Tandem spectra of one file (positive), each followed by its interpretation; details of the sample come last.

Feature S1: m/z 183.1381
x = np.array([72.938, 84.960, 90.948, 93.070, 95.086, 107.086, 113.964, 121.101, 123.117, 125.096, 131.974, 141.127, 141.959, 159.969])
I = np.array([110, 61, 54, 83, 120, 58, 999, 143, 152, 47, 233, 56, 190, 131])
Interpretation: C11H19O2+; most likely C11H18O2 as [M+H]+. No structure assigned. Some main peaks are unassigned, so the spectrum may be mixed. It comes off at 173 s.

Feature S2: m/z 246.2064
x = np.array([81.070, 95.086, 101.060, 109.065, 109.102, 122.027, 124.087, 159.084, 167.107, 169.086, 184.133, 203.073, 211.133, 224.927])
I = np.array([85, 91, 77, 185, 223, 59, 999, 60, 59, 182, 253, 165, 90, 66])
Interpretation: Best ion formula, uncertain: C13H28NO3+. A better scan would help confirm this. It comes off at 173 s.

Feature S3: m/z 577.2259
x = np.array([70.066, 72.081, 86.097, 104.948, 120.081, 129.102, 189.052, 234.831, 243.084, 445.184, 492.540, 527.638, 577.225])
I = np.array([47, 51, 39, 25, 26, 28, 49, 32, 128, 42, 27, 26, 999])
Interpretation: Neutral losses: C5H8O4 to 445.184. Small ions: 129.102 C6H13N2O+, 120.081 C8H10N+, 86.097 C5H12N+. It comes off at 174 s.

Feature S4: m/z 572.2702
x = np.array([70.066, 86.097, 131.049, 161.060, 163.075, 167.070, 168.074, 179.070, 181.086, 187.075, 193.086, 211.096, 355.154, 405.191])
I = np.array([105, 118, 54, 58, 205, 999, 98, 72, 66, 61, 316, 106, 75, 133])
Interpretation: Tentatively Ssioriside, COc1cc(CC(CO)C(COC2OCC(O)C(O)C2O)Cc2cc(OC)c(O)c(OC)c2)cc(OC)c1O or a related isomer (C27H38O12, [M+NH4]+). (p = 0.65). It comes off at 175 s.
Peak assignments: 405.191 = C22H29O7+ (C5H13NO5 lost); 211.096 = C11H15O4+; 193.086 = C11H13O3+; 187.075 = C12H11O2+; 181.086 = C10H13O3+; 179.070 = C10H11O3+; 167.070 = C9H11O3+; 163.075 = C10H11O2+; 161.060 = C10H9O2+; 131.049 = C9H7O+
Ranked candidates for C27H38O12 [M+NH4]+: Ssioriside, COc1cc(CC(CO)C(COC2OCC(O)C(O)C2O)Cc2cc(OC)c(O)c(OC)c2)cc(OC)c1O, p=65%; not listed, p=35%

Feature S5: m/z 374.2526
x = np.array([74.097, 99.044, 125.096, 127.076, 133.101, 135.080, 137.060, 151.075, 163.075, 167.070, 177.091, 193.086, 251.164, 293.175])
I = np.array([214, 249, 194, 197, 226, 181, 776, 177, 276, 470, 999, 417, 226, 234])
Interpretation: Composition C19H36NO6+; not identified further. A better scan would help confirm this. (p = 0.92). It comes off at 176 s.
Peak assignments: 293.175 = C17H25O4+ (C2H11NO2 lost); 193.086 = C11H13O3+ (C8H23NO3 lost); 177.091 = C11H13O2+ (C8H23NO4 lost); 167.070 = C9H11O3+; 163.075 = C10H11O2+; 151.075 = C9H11O2+; 137.060 = C8H9O2+; 135.080 = C9H11O+; 133.101 = C10H13+; 127.076 = C7H11O2+; 125.096 = C8H13O+; 99.044 = C5H7O2+

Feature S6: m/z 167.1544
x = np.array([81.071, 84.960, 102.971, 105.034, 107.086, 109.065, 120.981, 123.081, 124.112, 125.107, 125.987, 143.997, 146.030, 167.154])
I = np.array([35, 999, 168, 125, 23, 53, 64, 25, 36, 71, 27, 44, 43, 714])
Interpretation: Best ion formula, uncertain: C10H19N2+. This spectrum alone may not be enough to confirm it. Some main peaks are unassigned, so the spectrum may be mixed. It comes off at 177 s.

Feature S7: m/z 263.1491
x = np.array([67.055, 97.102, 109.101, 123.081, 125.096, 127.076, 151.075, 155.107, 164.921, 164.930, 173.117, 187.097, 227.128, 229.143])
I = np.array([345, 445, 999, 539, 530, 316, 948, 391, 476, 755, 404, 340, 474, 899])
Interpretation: Best ion formula, uncertain: C12H23O6+. (p = 0.57). It comes off at 178 s.
Peak assignments: 227.128 = C12H19O4+ (2 H2O lost); 187.097 = C9H15O4+ (C3H8O2 lost); 173.117 = C9H17O3+ (C3H6O3 lost); 155.107 = C9H15O2+ (C3H8O4 lost); 151.075 = C9H11O2+ (C3H12O4 lost); 127.076 = C7H11O2+ (C5H12O4 lost); 125.096 = C8H13O+ (C4H10O5 lost); 123.081 = C8H11O+ (C4H12O5 lost); 109.101 = C8H13+ (C4H10O6 lost); 97.102 = C7H13+ (C5H10O6 lost); 67.055 = C5H7+ (C7H16O6 lost)

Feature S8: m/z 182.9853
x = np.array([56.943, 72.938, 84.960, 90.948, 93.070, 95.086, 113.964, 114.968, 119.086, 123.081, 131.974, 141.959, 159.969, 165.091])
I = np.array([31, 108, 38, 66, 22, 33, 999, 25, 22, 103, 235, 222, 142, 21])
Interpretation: Likely inorganic or metal-containing ion. (p = 0.80). It comes off at 178 s.

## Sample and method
Sample origin: Homo sapiens
MS platform: Q Exactive
Study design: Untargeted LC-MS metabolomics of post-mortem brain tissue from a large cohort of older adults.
Material: brain tissue
Dataset: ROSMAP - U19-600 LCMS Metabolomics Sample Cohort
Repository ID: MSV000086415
